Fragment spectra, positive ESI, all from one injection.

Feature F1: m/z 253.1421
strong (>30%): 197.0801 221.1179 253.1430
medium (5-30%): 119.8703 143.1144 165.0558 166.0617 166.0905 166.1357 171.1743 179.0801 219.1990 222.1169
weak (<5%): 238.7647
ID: Ion C14H21O4+, likely [M+H]+ of C14H20O4; structure open. This scan alone may not settle the call. Retention 5.7 min.
Peaks:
  165.0558 = C9H9O3+
  197.0801 = C10H13O4+
  221.1179 = C13H17O3+
  253.1430 = C14H21O4+ precursor

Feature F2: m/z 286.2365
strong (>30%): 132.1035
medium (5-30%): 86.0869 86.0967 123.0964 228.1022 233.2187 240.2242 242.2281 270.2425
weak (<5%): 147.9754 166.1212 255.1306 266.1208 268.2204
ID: Ion C16H32NO3+, likely [M+H]+ of C16H31NO3; structure open. Retention 5.7 min.
Possible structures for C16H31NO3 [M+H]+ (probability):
  Leu-C10:0, CCCCCCCCCC(=O)NC(CC(C)C)C(=O)O, p=21%
  none of these, p=79%
Peaks:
  86.0967 = C5H12N+
  132.1035 = C6H14NO2+

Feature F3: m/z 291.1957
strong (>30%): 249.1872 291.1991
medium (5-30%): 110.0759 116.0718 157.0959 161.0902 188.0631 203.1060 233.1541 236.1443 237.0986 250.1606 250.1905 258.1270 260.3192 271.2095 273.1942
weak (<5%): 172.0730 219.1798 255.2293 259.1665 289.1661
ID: Precursor loses C2H2O to 249.1872. Fragments with one fitting formula: 116.0718 C5H10NO2+. Retention 5.7 min.

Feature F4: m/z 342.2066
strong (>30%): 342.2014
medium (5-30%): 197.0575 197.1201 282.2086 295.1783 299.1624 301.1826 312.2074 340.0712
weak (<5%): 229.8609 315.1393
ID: Tentative composition C19H29NNaO3+. This ion alone may not settle the call. Retention 5.7 min.

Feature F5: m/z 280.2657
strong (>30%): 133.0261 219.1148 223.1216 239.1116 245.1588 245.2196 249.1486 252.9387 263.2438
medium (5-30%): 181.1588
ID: Tentative composition C18H34NO+. This scan alone may not settle the call. Retention 5.7 min.

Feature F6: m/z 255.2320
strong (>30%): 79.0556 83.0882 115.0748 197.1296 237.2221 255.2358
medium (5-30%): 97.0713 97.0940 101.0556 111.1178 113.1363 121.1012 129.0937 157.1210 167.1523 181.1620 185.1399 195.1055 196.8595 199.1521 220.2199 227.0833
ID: Precursor loses H2O to 237.2221. Fragments with one fitting formula: 111.1178 C8H15+. Retention 5.8 min.

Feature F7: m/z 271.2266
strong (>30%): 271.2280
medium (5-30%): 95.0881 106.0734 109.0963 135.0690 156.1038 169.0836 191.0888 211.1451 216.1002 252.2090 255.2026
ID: Tentative composition C16H31O3+. This scan alone may not settle the call. Retention 5.9 min.

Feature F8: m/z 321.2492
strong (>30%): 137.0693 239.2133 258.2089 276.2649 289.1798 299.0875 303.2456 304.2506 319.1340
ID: Tentative composition C19H33N2O2+. This scan alone may not settle the call. Retention 5.9 min.
Peaks:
  137.0693 = C7H9N2O+
  239.2133 = C14H27N2O+
  303.2456 = C19H31N2O+

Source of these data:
Study organism: Staphylococcus
Mass spectrometer: maXis
Medium: Tryptic Soy Broth
Extract: methanol
Material: bacterial culture supernatant extract
Setting: healthy human skin isolate
Dataset: Staphylococcus healthy skin isolates
